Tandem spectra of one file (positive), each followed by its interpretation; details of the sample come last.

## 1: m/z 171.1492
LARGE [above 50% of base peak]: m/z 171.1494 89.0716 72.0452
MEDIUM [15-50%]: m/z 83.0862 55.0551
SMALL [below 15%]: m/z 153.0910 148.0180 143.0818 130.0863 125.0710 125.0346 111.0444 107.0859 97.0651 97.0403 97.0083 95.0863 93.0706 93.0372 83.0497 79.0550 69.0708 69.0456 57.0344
Likely formula C9H18N2O ([M+H]+, ion C9H19N2O+). Confidence 0.89. Retention time: 65 s.
Peak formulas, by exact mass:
  m/z 55.0551 C4H7+
  m/z 57.0344 C3H5O+
  m/z 69.0456 C3H5N2+
  m/z 69.0708 C5H9+
  m/z 72.0452 C3H6NO+ loss of C6H13N
  m/z 79.0550 C6H7+ loss of C3H12N2O
  m/z 83.0497 C5H7O+ loss of C4H12N2
  m/z 83.0862 C6H11+ loss of C3H8N2O
  m/z 89.0716 C3H9N2O+ loss of C6H10
  m/z 93.0706 C7H9+ loss of C2H10N2O
  m/z 95.0863 C7H11+ loss of C2H8N2O
  m/z 97.0651 C6H9O+ loss of C3H10N2
  m/z 107.0859 C8H11+ loss of CH8N2O
  m/z 171.1494 precursor
Ranked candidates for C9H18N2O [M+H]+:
  3-Cyclohexyl-1,1-dimethylurea, CN(C)C(=O)NC1CCCCC1 (37%)
  something else (63%)

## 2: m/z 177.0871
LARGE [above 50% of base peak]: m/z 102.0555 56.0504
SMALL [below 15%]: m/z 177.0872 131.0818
Likely Ethylenediaminediacetic acid, O=C(O)CNCCNCC(=O)O (C6H12N2O4, [M+H]+). Class: Carboxylic acids and derivatives. Confidence 0.72. Retention time: 67 s.
Peak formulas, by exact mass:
  m/z 56.0504 C3H6N+
  m/z 102.0555 C4H8NO2+ from *CCNCC(=O)O
  m/z 131.0818 C5H11N2O2+ loss of CH2O2
  m/z 177.0872 precursor
Ranked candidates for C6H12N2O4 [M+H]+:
  Ethylenediaminediacetic acid, O=C(O)CNCCNCC(=O)O (72%)
  2-[2-aminoethyl(carboxymethyl)amino]acetic acid, NCCN(CC(=O)O)CC(=O)O (11%)
  something else (17%)

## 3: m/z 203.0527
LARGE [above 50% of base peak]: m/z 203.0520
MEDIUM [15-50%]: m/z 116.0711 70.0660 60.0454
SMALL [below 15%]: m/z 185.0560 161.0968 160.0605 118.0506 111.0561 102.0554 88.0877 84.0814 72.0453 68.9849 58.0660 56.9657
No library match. No confident formula. Retention time: 67 s.

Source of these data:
Sample origin: Mus musculus
MS platform: Q Exactive
Preparation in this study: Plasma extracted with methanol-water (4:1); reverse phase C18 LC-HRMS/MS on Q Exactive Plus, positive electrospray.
Run details: health: healthy; extract: methanol-water (4:1); method: C18 positive, Q Exactive Plus; treatment: antibiotics; strain: C57Bl/6j; material: blood plasma
Project: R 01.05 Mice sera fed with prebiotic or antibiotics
Keywords: C57Bl/6, Mice, plasma
